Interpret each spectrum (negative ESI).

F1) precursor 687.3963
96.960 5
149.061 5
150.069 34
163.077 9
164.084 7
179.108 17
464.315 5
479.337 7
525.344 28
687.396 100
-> Precursor loses C6H10O5 to 525.344. Energy setting: 27.5.

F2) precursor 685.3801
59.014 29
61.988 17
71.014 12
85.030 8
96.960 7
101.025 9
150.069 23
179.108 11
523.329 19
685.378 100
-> Ion formula probably C35H57O13-. Confidence 0.81. Energy setting: 27.5.
Fragment ions: 685.378: C35H57O13- (precursor); 523.329: C29H47O8-; 179.108: C11H15O2-; 150.069: C9H10O2-•; 101.025: C4H5O3-; 85.030: C4H5O2-; 71.014: C3H3O2-; 59.014: C2H3O2-

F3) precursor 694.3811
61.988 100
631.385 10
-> Formula candidates: C36H56NO12-, score 0.88. Energy setting: 27.5.

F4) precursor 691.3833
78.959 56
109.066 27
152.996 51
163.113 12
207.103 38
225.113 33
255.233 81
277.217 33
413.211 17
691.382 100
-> Ion formula probably C34H60O12P-. Energy setting: 27.5.
Fragment ions: 691.382: C34H60O12P- (precursor); 413.211: C21H34O6P-; 277.217: C18H29O2-; 255.233: C16H31O2-; 225.113: C12H17O4-; 207.103: C12H15O3-; 163.113: C11H15O-; 152.996: C3H6O5P-; 109.066: C7H9O-; 78.959: O3P-

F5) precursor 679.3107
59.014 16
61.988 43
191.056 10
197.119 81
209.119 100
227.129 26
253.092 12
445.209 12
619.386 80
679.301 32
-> By mass alone: 59.014 C2H3O2-. Energy setting: 27.5.

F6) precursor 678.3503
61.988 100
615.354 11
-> Formula candidates: C35H52NO12-, score 0.76. Energy setting: 27.5.

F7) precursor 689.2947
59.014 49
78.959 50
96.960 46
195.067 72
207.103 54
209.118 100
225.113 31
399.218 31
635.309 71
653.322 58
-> By mass alone: 59.014 C2H3O2-. Energy setting: 27.5.

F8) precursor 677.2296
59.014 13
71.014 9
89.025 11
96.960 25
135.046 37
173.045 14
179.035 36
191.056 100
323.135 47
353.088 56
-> Ion formula probably C29H41O18-. Confidence 0.68. Energy setting: 27.5.
Fragment ions: 353.088: C16H17O9-; 323.135: C13H23O9-; 191.056: C7H11O6-; 179.035: C9H7O4-; 173.045: C7H9O5-; 135.046: C8H7O2-; 89.025: C3H5O3-; 71.014: C3H3O2-; 59.014: C2H3O2-

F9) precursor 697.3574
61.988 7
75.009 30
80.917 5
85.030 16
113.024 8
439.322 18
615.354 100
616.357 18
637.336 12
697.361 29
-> By mass alone: 113.024 C5H5O3-, 85.030 C4H5O2-, 75.009 C2H3O3-. Energy setting: 27.5.

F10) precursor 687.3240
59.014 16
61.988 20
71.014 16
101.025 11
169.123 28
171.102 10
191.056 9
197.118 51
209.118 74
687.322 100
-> Ion formula probably C33H51O15-. Confidence 0.81. Energy setting: 27.5.
Fragment ions: 687.322: C33H51O15- (precursor); 209.118: C12H17O3-; 197.118: C11H17O3-; 191.056: C7H11O6-; 171.102: C9H15O3-; 169.123: C10H17O2-; 101.025: C4H5O3-; 71.014: C3H3O2-; 59.014: C2H3O2-

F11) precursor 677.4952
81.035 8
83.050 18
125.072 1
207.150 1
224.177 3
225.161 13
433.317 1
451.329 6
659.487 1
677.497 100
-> Ion formula probably C36H65N6O6-. Confidence 0.81. Energy setting: 27.5.
Fragment ions: 677.497: C36H65N6O6- (precursor); 659.487: C36H63N6O5- loss of H2O; 451.329: C24H43N4O4-; 225.161: C12H21N2O2-; 224.177: C12H22N3O-; 207.150: C12H19N2O-; 125.072: C6H9N2O-; 83.050: C5H7O-; 81.035: C5H5O-

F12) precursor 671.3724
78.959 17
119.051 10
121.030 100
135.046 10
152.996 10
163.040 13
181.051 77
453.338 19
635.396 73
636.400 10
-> Precursor loses HCl to 635.396. Energy setting: 27.5.

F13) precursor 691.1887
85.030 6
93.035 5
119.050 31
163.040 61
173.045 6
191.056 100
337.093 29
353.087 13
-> C32H35O17-; most likely C32H36O17 as [M-H]-. No structure assigned. Class: Organooxygen compounds. Confidence 0.83. Energy setting: 27.5.
Fragment ions: 337.093: C16H17O8-; 191.056: C7H11O6-; 173.045: C7H9O5-; 163.040: C9H7O3-; 119.050: C8H7O-; 93.035: C6H5O-; 85.030: C4H5O2-

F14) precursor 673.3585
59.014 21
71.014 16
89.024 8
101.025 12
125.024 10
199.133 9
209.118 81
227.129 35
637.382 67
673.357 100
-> Precursor loses HCl to 637.382. By mass alone: 125.024 C6H5O3-, 101.025 C4H5O3-, 89.024 C3H5O3-, 71.014 C3H3O2-, 59.014 C2H3O2-. Energy setting: 27.5.

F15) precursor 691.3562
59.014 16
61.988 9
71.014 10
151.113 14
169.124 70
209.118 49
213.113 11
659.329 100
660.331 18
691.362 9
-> Tentatively the lipid MGDG 24:3;O5 (C33H56O15, [M-H]-). Confidence 0.56. Energy setting: 27.5.
Fragment ions: 691.362: C33H55O15- (precursor); 659.329: C32H51O14- loss of CH4O; 213.113: C11H17O4-; 209.118: C12H17O3-; 169.124: C10H17O2-; 151.113: C10H15O-; 71.014: C3H3O2-; 59.014: C2H3O2-

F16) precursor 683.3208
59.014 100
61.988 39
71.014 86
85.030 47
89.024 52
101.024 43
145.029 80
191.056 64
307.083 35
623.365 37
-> By mass alone: 101.024 C4H5O3-, 89.024 C3H5O3-, 85.030 C4H5O2-, 71.014 C3H3O2-, 59.014 C2H3O2-. Possible markers: 89.024 (lactate). Energy setting: 27.5.

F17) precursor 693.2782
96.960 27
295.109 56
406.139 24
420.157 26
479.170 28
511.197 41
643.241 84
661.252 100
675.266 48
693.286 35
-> Precursor loses CH4O to 661.252. Energy setting: 27.5.

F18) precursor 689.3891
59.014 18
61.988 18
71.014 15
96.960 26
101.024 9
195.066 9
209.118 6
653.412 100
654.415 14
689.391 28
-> Precursor loses HCl to 653.412. By mass alone: 101.024 C4H5O3-, 71.014 C3H3O2-, 59.014 C2H3O2-. Energy setting: 27.5.

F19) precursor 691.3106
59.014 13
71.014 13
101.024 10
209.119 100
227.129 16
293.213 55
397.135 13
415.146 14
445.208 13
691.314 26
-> By mass alone: 101.024 C4H5O3-, 71.014 C3H3O2-, 59.014 C2H3O2-. Energy setting: 27.5.

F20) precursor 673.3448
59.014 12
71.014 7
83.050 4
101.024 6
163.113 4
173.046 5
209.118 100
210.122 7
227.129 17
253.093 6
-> Probably MGDG 24:4;O4, C33H54O14, as [M-H]-. Confidence 0.73. Energy setting: 27.5.
Fragment ions: 253.093: C9H17O8-; 227.129: C12H19O4-; 209.118: C12H17O3-; 173.046: C7H9O5-; 163.113: C11H15O-; 101.024: C4H5O3-; 83.050: C5H7O-; 71.014: C3H3O2-; 59.014: C2H3O2-

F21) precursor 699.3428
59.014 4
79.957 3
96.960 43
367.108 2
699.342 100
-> C35H55O12S-; most likely C35H56O12S as [M-H]-. No structure assigned. Confidence 0.73. Energy setting: 27.5.
Fragment ions: 699.342: C35H55O12S- (precursor); 367.108: C14H23O9S-; 96.960: HO4S-; 59.014: C2H3O2-

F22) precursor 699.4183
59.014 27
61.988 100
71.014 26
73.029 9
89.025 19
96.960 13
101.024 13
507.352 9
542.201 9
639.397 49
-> Precursor loses C2H4O2 to 639.397. By mass alone: 101.024 C4H5O3-, 89.025 C3H5O3-, 73.029 C3H5O2-, 71.014 C3H3O2-, 59.014 C2H3O2-. Possible markers: 89.025 (lactate). Energy setting: 27.5.

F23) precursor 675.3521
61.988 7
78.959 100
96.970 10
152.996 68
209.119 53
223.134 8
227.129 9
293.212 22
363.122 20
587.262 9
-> Tentatively the lipid PA 30:4;O4 (C33H57O12P, [M-H]-). Confidence 0.77. Energy setting: 27.5.
Fragment ions: 587.262: C28H44O11P- loss of C5H12O; 363.122: C15H24O8P-; 293.212: C18H29O3-; 227.129: C12H19O4-; 223.134: C13H19O3-; 209.119: C12H17O3-; 152.996: C3H6O5P-; 96.970: H2O4P-; 78.959: O3P-

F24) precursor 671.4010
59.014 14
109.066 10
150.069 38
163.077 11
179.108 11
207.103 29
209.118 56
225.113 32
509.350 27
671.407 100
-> Precursor loses C6H10O5 to 509.350. Formula candidates: C35H59O12-, score 0.88. Under C35H59O12-: main product ions: 509.350 C29H49O7-, 225.113 C12H17O4-, 209.118 C12H17O3-, 207.103 C12H15O3-, 179.108 C11H15O2-, 163.077 C10H11O2-, 109.066 C7H9O-, 59.014 C2H3O2-. Energy setting: 27.5.

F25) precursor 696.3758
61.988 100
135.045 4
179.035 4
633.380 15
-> Formula candidates: C39H54NO10-, score 0.78. Under C39H54NO10-: main product ions: 179.035 C9H7O4-, 135.045 C8H7O2-. Energy setting: 27.5.

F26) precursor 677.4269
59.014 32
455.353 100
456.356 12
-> Likely CC1(C)CCC2(C(=O)OC3OC(CO)C(O)C(O)C3O)CCC3(C)C(=CCC4C5(C)CCC(O)C(C)(C)C5CCC43C)C2C1 or a close isomer (C36H58O8, [M+CH3COO]-). Class: Prenol lipids. Confidence 0.72. Energy setting: 27.5.
Fragment ions: 455.353: C30H47O3-; 59.014: C2H3O2-
Candidates for C36H58O8 [M+CH3COO]-, with the chance of each: CC1(C)CCC2(C(=O)OC3OC(CO)C(O)C(O)C3O)CCC3(C)C(=CCC4C5(C)CCC(O)C(C)(C)C5CCC43C)C2C1, p=0.26; CC1CCC2(C(=O)OC3OC(CO)C(O)C(O)C3O)CCC3(C)C(=CCC4C5(C)CCC(O)C(C)(C)C5CCC43C)C2C1C, p=0.05; other, p=0.69

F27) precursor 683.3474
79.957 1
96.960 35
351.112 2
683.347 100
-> C35H55O11S-; most likely C35H56O11S as [M-H]-. No structure assigned. Class: Prenol lipids. Confidence 0.89. Energy setting: 27.5.
Fragment ions: 683.347: C35H55O11S- (precursor); 351.112: C14H23O8S-; 96.960: HO4S-

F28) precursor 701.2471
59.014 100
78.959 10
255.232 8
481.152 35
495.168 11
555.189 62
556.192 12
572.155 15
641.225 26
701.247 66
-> Precursor loses C6H10O4 to 555.189. By mass alone: 59.014 C2H3O2-. Energy setting: 27.5.

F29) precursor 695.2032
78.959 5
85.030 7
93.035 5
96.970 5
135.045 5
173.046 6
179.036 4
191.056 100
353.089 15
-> By mass alone: 173.046 C7H9O5-, 85.030 C4H5O2-. Formula candidates: C22H40N4O19P-, score 0.16. Energy setting: 27.5.

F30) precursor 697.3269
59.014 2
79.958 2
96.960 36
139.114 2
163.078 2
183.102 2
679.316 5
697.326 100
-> C35H53O12S-; most likely C35H54O12S as [M-H]-. No structure assigned. Confidence 0.78. Energy setting: 27.5.
Fragment ions: 697.326: C35H53O12S- (precursor); 679.316: C35H51O11S- loss of H2O; 183.102: C10H15O3-; 163.078: C10H11O2-; 139.114: C9H15O-; 96.960: HO4S-; 59.014: C2H3O2-

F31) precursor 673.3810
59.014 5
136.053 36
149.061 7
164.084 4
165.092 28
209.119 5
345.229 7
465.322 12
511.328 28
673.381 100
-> Ion formula probably C34H57O13-. Confidence 0.56. Energy setting: 27.5.
Fragment ions: 673.381: C34H57O13- (precursor); 511.328: C28H47O8-; 465.322: C27H45O6-; 345.229: C18H33O6-; 209.119: C12H17O3-; 165.092: C10H13O2-; 149.061: C9H9O2-; 136.053: C8H8O2-•; 59.014: C2H3O2-

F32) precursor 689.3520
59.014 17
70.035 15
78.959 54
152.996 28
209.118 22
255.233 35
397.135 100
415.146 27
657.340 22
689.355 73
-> By mass alone: 59.014 C2H3O2-. Energy setting: 27.5.

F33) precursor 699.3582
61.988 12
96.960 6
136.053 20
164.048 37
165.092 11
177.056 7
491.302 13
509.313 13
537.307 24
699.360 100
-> Precursor loses C6H10O5 to 537.307. Energy setting: 27.5.

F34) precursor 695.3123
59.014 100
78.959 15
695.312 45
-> By mass alone: 59.014 C2H3O2-. Formula candidates: C35H53O10P2-, score 0.46. Energy setting: 27.5.

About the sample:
Source given for the study: Ilex latifolia
MS platform: Q Exactive
Data set: Reference metabolome of Ilex latifolia, several tissues, redundant spectra removed
